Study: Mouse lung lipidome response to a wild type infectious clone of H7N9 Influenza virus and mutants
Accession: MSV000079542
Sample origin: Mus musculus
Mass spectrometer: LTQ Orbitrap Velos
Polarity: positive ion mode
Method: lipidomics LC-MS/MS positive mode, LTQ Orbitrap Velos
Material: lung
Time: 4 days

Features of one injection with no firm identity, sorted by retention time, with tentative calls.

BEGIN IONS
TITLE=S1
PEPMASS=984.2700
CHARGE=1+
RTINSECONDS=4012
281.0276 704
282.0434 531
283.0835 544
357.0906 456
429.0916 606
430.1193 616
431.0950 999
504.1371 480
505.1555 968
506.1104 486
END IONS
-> Reads as siloxane background ion. This scan alone may not settle the call. Confidence 0.93.

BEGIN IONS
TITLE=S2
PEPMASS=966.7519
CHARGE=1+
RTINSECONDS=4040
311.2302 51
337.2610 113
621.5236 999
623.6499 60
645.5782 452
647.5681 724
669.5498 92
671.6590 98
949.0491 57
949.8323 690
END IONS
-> Best ion formula, uncertain: C63H100NO6+.

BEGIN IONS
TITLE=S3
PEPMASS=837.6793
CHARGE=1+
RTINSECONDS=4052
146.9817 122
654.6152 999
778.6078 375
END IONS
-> Probably SM 42:1;O2, C47H95N2O6P, as [M+Na]+. Confidence 0.83.
Peak assignments: 146.9817 = C2H5NaO4P+; 778.6078 = C44H86NNaO6P+

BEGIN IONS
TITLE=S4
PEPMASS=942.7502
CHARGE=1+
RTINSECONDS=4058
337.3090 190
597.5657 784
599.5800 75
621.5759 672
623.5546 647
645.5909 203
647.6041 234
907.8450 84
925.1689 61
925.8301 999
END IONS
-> Composition C61H100NO6+; not identified further. This scan alone may not settle the call.

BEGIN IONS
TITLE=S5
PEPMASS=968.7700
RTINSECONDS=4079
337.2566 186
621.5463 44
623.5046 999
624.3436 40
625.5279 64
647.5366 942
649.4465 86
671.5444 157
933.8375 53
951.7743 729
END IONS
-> Best ion formula, uncertain: C63H102NO6+.
Peak assignments: 621.5463 = C39H73O5+; 623.5046 = C41H67O4+; 647.5366 = C44H71O3+; 649.4465 = C41H61O6+

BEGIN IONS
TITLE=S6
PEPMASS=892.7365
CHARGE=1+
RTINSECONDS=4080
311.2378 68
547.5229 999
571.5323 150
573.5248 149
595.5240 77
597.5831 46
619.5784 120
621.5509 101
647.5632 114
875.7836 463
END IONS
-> Ion C57H98NO6+, likely [M+NH4]+ of C57H94O6; structure open. Class: Glycerolipids. This scan alone may not settle the call. Confidence 0.93.
Peak assignments: 311.2378 = C22H31O+; 547.5229 = C40H67+; 571.5323 = C38H69NO2+•; 573.5248 = C38H69O3+; 597.5831 = C38H77O4+; 619.5784 = C44H75O+

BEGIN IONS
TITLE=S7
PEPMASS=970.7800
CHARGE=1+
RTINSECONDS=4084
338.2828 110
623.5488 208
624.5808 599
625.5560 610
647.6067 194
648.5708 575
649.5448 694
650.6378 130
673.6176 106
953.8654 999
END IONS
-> Best ion formula, uncertain: C63H104NO6+. This scan alone may not settle the call. Confidence 0.78.
Peak assignments: 338.2828 = C24H36N+; 624.5808 = C43H76O2+•; 625.5560 = C42H73O3+; 648.5708 = C44H74NO2+; 649.5448 = C43H71NO3+•; 650.6378 = C46H82O+•; 673.6176 = C47H79NO+•

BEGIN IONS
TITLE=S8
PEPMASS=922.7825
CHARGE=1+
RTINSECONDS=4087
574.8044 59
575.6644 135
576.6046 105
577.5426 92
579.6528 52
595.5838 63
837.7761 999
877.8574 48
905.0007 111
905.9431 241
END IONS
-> Best ion formula, uncertain: C59H104NO6+.
